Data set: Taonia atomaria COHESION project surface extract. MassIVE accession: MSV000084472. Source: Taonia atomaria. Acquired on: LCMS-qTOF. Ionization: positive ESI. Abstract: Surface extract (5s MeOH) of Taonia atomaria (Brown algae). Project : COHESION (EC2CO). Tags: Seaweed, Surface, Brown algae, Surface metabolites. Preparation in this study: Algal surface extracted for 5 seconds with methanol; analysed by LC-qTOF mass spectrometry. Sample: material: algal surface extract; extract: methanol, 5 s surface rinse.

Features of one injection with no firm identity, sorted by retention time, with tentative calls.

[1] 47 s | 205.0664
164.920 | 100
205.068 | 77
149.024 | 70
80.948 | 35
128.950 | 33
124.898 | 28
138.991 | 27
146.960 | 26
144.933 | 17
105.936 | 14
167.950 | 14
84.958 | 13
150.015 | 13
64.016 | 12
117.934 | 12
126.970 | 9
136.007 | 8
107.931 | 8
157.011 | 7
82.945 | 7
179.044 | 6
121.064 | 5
The ion is C6H14NaO6+. A better scan would help confirm this. Much of the strong signal is not assigned to this ion.

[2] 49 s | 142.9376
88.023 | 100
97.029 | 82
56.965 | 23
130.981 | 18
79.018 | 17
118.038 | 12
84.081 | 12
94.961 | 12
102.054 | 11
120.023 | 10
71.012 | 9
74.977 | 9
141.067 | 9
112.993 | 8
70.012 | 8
No confident formula. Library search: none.

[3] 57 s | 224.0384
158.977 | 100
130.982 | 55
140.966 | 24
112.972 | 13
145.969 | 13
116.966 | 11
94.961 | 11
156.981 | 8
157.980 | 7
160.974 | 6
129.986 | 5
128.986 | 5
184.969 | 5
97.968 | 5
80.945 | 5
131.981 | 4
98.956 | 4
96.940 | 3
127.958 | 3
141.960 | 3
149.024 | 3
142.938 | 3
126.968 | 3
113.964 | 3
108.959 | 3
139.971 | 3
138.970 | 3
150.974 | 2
Reads as inorganic or metal-containing ion.

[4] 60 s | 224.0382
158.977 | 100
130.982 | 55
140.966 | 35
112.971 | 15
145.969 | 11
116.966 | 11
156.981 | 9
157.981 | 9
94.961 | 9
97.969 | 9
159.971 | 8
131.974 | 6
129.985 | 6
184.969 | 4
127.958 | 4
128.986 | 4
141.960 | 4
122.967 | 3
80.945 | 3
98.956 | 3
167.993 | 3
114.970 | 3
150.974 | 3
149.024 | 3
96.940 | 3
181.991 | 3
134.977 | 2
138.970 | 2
Reads as inorganic or metal-containing ion.

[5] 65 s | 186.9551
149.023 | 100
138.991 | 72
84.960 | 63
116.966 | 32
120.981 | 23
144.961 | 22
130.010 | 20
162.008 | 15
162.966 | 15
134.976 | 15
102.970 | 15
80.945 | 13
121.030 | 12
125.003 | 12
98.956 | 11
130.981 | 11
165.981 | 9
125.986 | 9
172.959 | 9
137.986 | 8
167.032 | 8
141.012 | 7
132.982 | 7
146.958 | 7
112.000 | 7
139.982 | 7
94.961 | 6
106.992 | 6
Reads as inorganic or metal-containing ion.

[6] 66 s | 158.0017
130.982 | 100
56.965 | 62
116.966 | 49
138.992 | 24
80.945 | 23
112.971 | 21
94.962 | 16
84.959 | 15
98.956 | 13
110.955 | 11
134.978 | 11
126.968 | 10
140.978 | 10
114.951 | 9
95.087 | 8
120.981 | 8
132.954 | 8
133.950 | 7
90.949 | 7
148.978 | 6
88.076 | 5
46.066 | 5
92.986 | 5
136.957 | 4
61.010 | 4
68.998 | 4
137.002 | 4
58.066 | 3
Reads as inorganic or metal-containing ion.

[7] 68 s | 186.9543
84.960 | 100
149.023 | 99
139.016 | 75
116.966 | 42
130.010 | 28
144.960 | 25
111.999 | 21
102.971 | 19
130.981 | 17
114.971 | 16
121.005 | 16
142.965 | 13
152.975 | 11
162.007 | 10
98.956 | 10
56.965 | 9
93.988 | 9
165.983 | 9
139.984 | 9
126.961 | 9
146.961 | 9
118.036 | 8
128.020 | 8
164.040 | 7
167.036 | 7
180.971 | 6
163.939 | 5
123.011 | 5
Reads as inorganic or metal-containing ion. A better scan would help confirm this.

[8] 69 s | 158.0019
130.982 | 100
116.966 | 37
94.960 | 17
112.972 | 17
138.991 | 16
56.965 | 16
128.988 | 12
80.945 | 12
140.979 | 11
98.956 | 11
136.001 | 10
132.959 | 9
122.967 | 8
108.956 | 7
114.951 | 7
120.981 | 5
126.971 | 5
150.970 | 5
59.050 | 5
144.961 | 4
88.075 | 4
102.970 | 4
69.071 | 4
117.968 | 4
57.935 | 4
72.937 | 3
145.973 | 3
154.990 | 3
Reads as inorganic or metal-containing ion.

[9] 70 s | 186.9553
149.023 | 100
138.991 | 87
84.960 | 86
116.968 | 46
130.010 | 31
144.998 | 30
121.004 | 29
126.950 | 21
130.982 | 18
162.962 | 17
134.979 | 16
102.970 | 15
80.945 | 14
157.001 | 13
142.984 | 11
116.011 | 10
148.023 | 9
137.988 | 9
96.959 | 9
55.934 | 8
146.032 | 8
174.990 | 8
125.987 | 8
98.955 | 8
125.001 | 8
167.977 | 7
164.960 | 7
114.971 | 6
Reads as inorganic or metal-containing ion.

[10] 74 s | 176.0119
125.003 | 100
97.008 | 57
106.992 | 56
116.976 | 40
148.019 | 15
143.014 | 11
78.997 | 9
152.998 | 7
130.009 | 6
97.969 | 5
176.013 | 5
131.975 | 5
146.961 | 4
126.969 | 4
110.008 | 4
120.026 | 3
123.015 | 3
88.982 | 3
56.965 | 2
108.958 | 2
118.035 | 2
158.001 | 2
Probably not a sample metabolite as such: calcium adduct ion, CaC8H8O2+.

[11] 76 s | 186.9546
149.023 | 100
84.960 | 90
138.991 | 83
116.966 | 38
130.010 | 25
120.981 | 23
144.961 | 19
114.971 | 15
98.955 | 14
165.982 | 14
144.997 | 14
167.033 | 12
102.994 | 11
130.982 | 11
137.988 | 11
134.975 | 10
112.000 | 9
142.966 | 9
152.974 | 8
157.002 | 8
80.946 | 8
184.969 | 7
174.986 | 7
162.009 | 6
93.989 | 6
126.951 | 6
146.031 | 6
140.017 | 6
Reads as inorganic or metal-containing ion.

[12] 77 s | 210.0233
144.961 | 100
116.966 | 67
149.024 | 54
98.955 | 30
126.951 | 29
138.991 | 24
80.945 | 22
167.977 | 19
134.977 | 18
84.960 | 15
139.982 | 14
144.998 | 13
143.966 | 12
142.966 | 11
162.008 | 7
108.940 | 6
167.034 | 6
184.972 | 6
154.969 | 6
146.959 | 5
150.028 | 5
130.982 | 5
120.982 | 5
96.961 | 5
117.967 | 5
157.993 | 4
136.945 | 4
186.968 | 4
Reads as inorganic or metal-containing ion.

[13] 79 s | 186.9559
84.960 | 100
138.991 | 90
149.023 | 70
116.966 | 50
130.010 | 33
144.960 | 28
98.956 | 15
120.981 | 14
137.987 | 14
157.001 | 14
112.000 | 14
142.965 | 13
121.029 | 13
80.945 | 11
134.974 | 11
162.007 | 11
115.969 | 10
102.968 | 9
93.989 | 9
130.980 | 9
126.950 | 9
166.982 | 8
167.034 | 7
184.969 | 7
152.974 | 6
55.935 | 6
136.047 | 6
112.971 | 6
Reads as inorganic or metal-containing ion.

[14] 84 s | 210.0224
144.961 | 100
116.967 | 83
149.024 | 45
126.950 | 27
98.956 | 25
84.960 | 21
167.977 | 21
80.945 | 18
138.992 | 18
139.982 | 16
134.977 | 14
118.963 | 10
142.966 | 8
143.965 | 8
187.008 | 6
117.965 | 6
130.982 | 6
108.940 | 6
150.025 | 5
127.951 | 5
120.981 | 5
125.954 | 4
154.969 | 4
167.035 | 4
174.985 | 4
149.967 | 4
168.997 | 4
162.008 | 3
Reads as inorganic or metal-containing ion.

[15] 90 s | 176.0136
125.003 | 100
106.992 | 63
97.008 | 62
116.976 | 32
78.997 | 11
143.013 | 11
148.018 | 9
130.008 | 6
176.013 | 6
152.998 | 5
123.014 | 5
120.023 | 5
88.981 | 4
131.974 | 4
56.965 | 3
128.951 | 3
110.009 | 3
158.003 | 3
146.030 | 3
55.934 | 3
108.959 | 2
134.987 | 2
Probably not a sample metabolite as such: calcium adduct ion, CaC8H8O2+.

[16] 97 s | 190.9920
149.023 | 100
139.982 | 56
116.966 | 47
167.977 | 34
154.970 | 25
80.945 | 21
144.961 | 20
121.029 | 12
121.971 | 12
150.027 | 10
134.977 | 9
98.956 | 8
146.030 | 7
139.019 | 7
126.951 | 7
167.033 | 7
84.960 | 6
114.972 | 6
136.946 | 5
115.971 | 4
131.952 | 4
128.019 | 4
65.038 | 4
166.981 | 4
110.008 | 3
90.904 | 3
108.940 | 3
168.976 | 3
Probably not a sample metabolite as such: calcium adduct ion, CaC4H9NO3S+.

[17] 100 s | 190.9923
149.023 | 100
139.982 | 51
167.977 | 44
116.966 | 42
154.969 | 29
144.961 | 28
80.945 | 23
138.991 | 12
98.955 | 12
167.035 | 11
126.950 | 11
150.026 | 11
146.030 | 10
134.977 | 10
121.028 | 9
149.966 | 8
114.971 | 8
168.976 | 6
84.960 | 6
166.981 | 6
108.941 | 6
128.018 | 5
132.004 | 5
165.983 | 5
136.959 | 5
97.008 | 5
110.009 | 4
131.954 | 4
Probably not a sample metabolite as such: calcium adduct ion, CaC4H9NO3S+.

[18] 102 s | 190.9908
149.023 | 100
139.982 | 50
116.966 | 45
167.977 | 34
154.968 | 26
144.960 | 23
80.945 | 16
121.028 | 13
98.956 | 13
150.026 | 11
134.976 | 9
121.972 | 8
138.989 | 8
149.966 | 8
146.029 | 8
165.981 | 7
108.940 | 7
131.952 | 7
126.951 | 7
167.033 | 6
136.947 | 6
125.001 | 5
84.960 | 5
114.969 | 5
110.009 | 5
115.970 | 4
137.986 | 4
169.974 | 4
Probably not a sample metabolite as such: calcium adduct ion, CaC4H9NO3S+.

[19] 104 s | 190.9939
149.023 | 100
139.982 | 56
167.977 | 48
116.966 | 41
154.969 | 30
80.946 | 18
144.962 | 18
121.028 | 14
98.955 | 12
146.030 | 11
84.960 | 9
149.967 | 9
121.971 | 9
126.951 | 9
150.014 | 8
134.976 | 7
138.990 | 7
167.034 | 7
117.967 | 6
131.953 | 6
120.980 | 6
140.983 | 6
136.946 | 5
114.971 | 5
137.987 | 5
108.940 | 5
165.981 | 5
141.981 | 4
Reads as inorganic or metal-containing ion.
